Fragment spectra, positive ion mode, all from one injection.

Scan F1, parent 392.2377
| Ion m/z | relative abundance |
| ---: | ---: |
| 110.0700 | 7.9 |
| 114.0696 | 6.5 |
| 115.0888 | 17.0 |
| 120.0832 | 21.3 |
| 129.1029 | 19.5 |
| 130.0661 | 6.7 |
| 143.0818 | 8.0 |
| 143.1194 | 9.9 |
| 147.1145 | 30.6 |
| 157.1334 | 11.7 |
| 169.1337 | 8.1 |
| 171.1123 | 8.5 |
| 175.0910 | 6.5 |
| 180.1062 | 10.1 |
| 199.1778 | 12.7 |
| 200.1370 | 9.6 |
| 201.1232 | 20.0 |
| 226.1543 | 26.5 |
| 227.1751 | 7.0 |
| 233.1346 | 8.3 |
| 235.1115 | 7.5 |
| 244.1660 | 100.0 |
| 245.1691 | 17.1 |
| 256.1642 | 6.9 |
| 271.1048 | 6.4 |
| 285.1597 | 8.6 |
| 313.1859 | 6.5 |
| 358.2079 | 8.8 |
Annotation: Low-mass fragments fit 143.1194 C7H15N2O+, 130.0661 C9H8N+. RT = 3.1 min

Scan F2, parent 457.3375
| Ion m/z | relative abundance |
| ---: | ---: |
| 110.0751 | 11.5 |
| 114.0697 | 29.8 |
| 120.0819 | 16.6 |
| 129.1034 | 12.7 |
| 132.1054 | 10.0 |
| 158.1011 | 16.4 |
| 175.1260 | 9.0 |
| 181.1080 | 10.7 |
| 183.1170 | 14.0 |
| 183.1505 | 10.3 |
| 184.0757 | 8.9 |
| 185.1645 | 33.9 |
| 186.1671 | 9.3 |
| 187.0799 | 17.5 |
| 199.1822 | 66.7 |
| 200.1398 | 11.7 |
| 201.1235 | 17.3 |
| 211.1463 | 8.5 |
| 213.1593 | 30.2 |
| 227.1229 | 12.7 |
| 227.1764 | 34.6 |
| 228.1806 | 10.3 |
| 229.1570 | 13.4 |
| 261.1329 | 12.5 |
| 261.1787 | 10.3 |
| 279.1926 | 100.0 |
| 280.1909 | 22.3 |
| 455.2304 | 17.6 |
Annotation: Low-mass fragments fit 129.1034 C6H13N2O+, 120.0819 C8H10N+. Often a marker: 120.0819 (phenylalanine immonium); isomers are possible. RT = 3.8 min

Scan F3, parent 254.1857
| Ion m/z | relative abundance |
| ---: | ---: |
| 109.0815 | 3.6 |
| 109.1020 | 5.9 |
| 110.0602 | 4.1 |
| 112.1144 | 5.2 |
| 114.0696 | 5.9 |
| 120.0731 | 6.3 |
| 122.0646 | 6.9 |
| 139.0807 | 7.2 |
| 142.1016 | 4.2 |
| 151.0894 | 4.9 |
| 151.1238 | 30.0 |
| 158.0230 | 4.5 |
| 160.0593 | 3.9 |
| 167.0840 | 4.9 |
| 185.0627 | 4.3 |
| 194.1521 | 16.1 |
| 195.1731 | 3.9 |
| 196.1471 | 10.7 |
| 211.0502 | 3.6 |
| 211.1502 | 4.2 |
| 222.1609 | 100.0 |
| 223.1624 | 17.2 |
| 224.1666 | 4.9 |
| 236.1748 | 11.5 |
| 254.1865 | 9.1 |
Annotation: Formula candidates: C13H24N3O2+, score 0.60. Top candidate: [M+H]+ of C13H23N3O2. Assuming C13H24N3O2+: fragment formulas: 236.1748 C13H22N3O+, 222.1609 C12H20N3O+, 151.1238 C9H15N2+, 110.0602 C6H8NO+, 109.1020 C8H13+. Neutral losses: CH4O to 222.1609. RT = 4.1 min

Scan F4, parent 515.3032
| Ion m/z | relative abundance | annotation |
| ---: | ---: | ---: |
| 126.0234 | 11.4 |  |
| 133.1019 | 6.1 | C10H13+ |
| 145.1020 | 16.9 | C11H13+ |
| 147.1167 | 8.4 | C11H15+ |
| 159.1181 | 10.9 | C12H15+ |
| 161.1317 | 10.0 | C12H17+ |
| 173.1329 | 6.9 | C13H17+ |
| 175.1488 | 7.7 | C13H19+ |
| 201.1629 | 23.0 | C15H21+ |
| 208.0645 | 8.8 |  |
| 213.1631 | 11.1 | C16H21+ |
| 215.1810 | 11.9 | C16H23+ |
| 227.1794 | 11.2 | C17H23+ |
| 241.1940 | 8.8 | C18H25+ |
| 253.1942 | 11.5 | C19H25+ |
| 255.2098 | 9.0 | C19H27+ |
| 291.2307 | 7.8 | C19H31O2+ |
| 305.2498 | 5.8 |  |
| 337.2495 | 7.4 |  |
| 339.2662 | 9.9 |  |
| 381.3164 | 6.9 |  |
| 399.3241 | 100.0 |  |
| 400.3263 | 26.5 |  |
| 417.3367 | 31.3 | C27H45O3+ |
| 418.3353 | 8.6 |  |
| 462.2723 | 6.7 |  |
| 464.2835 | 21.9 |  |
| 465.2917 | 8.7 | C23H45O7S+ |
Annotation: The ion is C27H47O7S+. Class: Steroids and steroid derivatives. RT = 4.8 min

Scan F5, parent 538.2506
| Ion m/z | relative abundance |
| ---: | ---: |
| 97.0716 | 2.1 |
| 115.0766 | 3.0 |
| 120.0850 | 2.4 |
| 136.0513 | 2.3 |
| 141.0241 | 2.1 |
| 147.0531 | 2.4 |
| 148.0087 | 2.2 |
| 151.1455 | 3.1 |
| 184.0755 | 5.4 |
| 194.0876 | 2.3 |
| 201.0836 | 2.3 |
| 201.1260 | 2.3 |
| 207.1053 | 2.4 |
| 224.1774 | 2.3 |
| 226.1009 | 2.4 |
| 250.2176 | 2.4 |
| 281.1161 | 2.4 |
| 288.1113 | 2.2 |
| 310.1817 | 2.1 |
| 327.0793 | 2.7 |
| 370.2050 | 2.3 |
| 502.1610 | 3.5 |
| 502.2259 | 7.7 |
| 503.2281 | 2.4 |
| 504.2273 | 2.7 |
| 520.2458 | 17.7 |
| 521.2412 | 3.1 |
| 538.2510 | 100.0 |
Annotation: Neutral losses: H2O to 520.2458. Low-mass fragments fit 115.0766 C6H11O2+. RT = 4.6 min

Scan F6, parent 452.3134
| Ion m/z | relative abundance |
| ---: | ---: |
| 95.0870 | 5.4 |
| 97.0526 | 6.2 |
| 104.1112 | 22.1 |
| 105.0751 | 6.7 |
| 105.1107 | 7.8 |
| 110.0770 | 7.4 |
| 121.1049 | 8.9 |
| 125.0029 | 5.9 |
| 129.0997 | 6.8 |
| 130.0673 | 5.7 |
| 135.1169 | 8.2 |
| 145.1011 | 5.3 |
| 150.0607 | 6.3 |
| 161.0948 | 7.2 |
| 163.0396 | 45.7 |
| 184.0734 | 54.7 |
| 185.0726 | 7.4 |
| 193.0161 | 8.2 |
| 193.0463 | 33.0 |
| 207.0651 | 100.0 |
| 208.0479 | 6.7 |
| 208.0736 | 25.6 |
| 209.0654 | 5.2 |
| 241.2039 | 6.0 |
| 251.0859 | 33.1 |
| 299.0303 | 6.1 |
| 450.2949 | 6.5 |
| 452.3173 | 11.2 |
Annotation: Tentative composition C22H47NO6P+. This scan alone may not settle the call. RT = 5.2 min

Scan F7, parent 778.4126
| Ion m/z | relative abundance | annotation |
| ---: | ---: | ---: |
| 125.0722 | 6.0 | C6H9N2O+ |
| 136.0756 | 14.2 | C8H10NO+ |
| 159.0916 | 12.3 | C10H11N2+ |
| 185.1659 | 16.4 | C10H21N2O+ |
| 199.1826 | 3.3 |  |
| 213.1606 | 30.7 | C11H21N2O2+ |
| 214.1616 | 3.8 |  |
| 219.1356 | 4.7 |  |
| 233.1266 | 6.9 |  |
| 256.1438 | 36.8 |  |
| 257.1462 | 8.5 |  |
| 261.1210 | 10.1 | C9H17N4O5+ |
| 284.1365 | 53.8 |  |
| 285.1404 | 12.4 |  |
| 288.1356 | 4.6 | C15H18N3O3+ |
| 289.1168 | 10.6 |  |
| 306.1423 | 20.0 | C10H20N5O6+ |
| 307.1486 | 5.5 |  |
| 376.2231 | 5.4 |  |
| 385.1847 | 15.6 |  |
| 386.1861 | 3.9 |  |
| 388.1868 | 3.5 |  |
| 403.1950 | 100.0 |  |
| 404.1974 | 21.9 |  |
| 447.2029 | 5.9 |  |
| 566.2615 | 24.5 |  |
| 567.2647 | 9.7 |  |
| 778.4123 | 7.0 | C40H56N7O9+ (precursor) |
Annotation: Tentatively CCC(C)C(N)C(=O)NC(C(=O)NC(Cc1ccc(O)cc1)C(=O)N1CCCC1C(=O)NC(Cc1c[nH]c2ccccc12)C(=O)NC(C(=O)O)C(C)O)C(C)C or a related isomer (C40H55N7O9, [M+H]+). Class: Polypeptides. RT = 3.7 min.
Possible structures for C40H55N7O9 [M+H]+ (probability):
- CCC(C)C(N)C(=O)NC(C(=O)NC(Cc1ccc(O)cc1)C(=O)N1CCCC1C(=O)NC(Cc1c[nH]c2ccccc12)C(=O)NC(C(=O)O)C(C)O)C(C)C, p=0.23
- not listed, p=0.77

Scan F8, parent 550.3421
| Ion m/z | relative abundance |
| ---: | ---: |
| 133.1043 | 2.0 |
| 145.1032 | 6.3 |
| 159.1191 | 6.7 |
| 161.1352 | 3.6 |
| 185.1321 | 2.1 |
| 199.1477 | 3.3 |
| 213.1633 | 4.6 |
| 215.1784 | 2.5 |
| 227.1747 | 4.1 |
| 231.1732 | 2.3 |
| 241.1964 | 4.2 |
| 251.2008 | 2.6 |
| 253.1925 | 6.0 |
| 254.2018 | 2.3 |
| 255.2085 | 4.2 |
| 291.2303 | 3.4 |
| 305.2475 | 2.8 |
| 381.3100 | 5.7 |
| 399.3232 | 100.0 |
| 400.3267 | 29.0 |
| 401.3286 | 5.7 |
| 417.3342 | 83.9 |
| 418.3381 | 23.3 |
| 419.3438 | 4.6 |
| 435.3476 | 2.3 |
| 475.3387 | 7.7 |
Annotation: The ion is C27H52NO8S+. RT = 4.8 min

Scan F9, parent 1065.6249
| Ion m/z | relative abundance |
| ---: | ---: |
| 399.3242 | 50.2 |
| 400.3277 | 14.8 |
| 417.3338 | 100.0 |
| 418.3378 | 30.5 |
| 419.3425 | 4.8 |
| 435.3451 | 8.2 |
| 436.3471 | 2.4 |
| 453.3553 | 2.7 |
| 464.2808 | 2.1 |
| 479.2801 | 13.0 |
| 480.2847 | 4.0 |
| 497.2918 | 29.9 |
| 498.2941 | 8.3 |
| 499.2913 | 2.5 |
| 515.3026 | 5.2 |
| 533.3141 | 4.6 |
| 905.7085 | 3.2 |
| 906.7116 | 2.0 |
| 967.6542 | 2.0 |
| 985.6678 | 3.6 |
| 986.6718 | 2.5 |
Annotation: The ion is C54H97O16S2+. RT = 4.7 min

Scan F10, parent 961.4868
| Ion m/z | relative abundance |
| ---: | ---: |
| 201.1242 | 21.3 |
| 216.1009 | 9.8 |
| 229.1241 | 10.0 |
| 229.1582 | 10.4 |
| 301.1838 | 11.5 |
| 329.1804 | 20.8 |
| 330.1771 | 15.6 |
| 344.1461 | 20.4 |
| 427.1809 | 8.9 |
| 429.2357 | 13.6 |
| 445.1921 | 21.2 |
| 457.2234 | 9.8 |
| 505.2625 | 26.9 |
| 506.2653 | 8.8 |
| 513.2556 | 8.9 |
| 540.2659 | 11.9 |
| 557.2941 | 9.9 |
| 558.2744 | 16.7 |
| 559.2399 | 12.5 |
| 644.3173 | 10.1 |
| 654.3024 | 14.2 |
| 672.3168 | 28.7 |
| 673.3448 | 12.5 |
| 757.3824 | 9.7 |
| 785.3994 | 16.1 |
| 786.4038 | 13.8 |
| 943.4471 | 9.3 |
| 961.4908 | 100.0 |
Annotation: Tentative composition C42H70N10NaO14+. Another ion of the same compound would help confirm this. RT = 3.2 min

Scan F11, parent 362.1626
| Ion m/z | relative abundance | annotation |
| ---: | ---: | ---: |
| 107.0862 | 11.2 | C8H11+ |
| 109.0638 | 3.3 |  |
| 120.0854 | 2.5 |  |
| 121.1032 | 11.7 |  |
| 123.0816 | 2.6 |  |
| 131.0876 | 2.8 |  |
| 133.1021 | 2.8 |  |
| 135.0818 | 15.4 | C9H11O+ |
| 135.1178 | 5.9 | C10H15+ |
| 136.0884 | 4.7 |  |
| 137.0985 | 4.3 |  |
| 147.1232 | 2.9 |  |
| 149.0981 | 16.4 |  |
| 149.1325 | 3.8 |  |
| 163.0768 | 3.3 |  |
| 163.1130 | 2.8 |  |
| 163.1493 | 19.8 | C12H19+ |
| 164.1561 | 3.8 |  |
| 165.0904 | 3.2 |  |
| 173.1351 | 16.0 | C10H21S+ |
| 174.1372 | 3.6 |  |
| 191.1432 | 100.0 | C13H19O+ |
| 192.1467 | 17.4 |  |
| 219.1378 | 49.3 | C14H19O2+ |
| 220.1406 | 8.1 |  |
Annotation: Tentative composition C16H28NO6S+. RT = 3.7 min

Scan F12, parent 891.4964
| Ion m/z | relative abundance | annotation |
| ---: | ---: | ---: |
| 159.0936 | 10.5 |  |
| 185.1597 | 6.7 |  |
| 199.1781 | 19.2 |  |
| 213.1634 | 8.0 | C16H21+ |
| 227.1776 | 53.3 | C12H23N2O2+ |
| 228.1789 | 16.5 |  |
| 256.1439 | 21.8 |  |
| 261.1188 | 9.4 |  |
| 284.1374 | 64.5 | C11H18N5O4+ |
| 285.1382 | 10.9 |  |
| 289.1165 | 10.2 |  |
| 306.1436 | 20.2 |  |
| 315.1582 | 7.2 |  |
| 324.2280 | 7.2 | C17H30N3O3+ |
| 326.2447 | 39.5 | C17H32N3O3+ |
| 327.2523 | 10.9 |  |
| 335.2414 | 9.6 |  |
| 385.1852 | 14.3 |  |
| 403.1920 | 100.0 |  |
| 404.2026 | 29.7 |  |
| 461.2971 | 9.0 |  |
| 478.2392 | 7.7 |  |
| 478.2644 | 8.6 |  |
| 489.3132 | 8.4 |  |
| 558.2482 | 7.4 |  |
| 566.2506 | 15.1 |  |
| 567.2741 | 9.6 |  |
| 891.5012 | 14.0 | C46H67N8O10+ (precursor) |
Annotation: Tentatively CCC(C)C(NC(=O)C(N)CC(C)C)C(=O)NC(C(=O)NC(Cc1ccc(O)cc1)C(=O)N1CCCC1C(=O)NC(Cc1c[nH]c2ccccc12)C(=O)NC(C(=O)O)C(C)O)C(C)C or a related isomer (C46H66N8O10, [M+H]+). RT = 4.0 min.
Possible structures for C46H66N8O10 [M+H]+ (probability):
- CCC(C)C(NC(=O)C(N)CC(C)C)C(=O)NC(C(=O)NC(Cc1ccc(O)cc1)C(=O)N1CCCC1C(=O)NC(Cc1c[nH]c2ccccc12)C(=O)NC(C(=O)O)C(C)O)C(C)C, p=0.24
- CC(C)CC(N)C(=O)NC(CC(C)C)C(=O)NC(C(=O)NC(Cc1ccc(O)cc1)C(=O)N1CCCC1C(=O)NC(Cc1c[nH]c2ccccc12)C(=O)NC(C(=O)O)C(C)O)C(C)C (in silico), p=0.03
- not listed, p=0.73

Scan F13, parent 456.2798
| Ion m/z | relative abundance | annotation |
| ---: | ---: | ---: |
| 110.0720 | 14.3 | C5H8N3+ |
| 120.0795 | 4.0 |  |
| 129.1043 | 5.3 |  |
| 136.0750 | 6.0 |  |
| 138.0913 | 4.3 | C8H12NO+ |
| 141.1022 | 11.4 | C7H13N2O+ |
| 155.0825 | 4.2 | C7H11N2O2+ |
| 155.1178 | 11.9 | C8H15N2O+ |
| 156.0768 | 5.9 | C6H10N3O2+ |
| 156.1247 | 4.4 | C6H14N5+ |
| 157.1371 | 10.0 |  |
| 166.0559 | 7.1 |  |
| 169.0954 | 5.3 |  |
| 183.1130 | 12.8 | C9H15N2O2+ |
| 183.1503 | 7.0 | C10H19N2O+ |
| 185.1251 | 8.6 |  |
| 186.1314 | 7.6 |  |
| 187.0732 | 5.5 | C7H11N2O4+ |
| 192.0752 | 3.9 |  |
| 197.1268 | 4.2 |  |
| 200.1413 | 50.3 |  |
| 201.1428 | 9.0 |  |
| 215.1381 | 23.4 |  |
| 228.1387 | 5.3 | C15H18NO+ |
| 229.0770 | 4.4 | C16H9N2+ |
| 229.1547 | 100.0 | C11H21N2O3+ |
| 230.1598 | 16.5 |  |
| 284.1143 | 4.2 | C13H18NO6+ |
Annotation: Tentative composition C21H38N5O6+. RT = 3.1 min

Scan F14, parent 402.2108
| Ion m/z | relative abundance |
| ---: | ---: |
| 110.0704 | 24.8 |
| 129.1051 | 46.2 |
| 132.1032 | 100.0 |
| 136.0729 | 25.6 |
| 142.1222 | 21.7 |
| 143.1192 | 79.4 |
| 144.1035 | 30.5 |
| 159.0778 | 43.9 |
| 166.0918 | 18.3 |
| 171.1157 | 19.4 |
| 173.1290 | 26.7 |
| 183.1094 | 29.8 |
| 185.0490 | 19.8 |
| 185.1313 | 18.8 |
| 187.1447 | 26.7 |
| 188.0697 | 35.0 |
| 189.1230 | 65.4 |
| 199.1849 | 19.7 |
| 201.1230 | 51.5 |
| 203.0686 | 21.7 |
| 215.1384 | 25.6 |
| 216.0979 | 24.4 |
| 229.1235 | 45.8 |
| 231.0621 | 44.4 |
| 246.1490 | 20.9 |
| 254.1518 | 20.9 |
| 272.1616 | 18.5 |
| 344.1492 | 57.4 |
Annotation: Low-mass fragments fit 144.1035 C7H14NO2+, 143.1192 C7H15N2O+, 132.1032 C6H14NO2+. RT = 3.3 min

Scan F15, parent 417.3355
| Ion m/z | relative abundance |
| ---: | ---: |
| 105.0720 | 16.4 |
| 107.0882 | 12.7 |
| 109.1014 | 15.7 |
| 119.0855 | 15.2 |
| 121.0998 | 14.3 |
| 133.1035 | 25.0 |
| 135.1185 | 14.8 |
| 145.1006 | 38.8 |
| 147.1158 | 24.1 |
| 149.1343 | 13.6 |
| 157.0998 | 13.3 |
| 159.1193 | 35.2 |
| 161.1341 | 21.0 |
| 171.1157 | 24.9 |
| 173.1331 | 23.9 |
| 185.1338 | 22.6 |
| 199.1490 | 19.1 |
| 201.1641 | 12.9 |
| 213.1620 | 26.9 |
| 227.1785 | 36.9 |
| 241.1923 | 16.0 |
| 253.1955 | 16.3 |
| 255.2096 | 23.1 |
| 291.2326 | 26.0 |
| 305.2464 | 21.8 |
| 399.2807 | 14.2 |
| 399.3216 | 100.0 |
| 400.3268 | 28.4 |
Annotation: The ion is C27H45O3+. This scan alone may not settle the call. RT = 4.8 min

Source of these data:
Source given for the study: animalia
Mass spectrometer: maXis
Preparation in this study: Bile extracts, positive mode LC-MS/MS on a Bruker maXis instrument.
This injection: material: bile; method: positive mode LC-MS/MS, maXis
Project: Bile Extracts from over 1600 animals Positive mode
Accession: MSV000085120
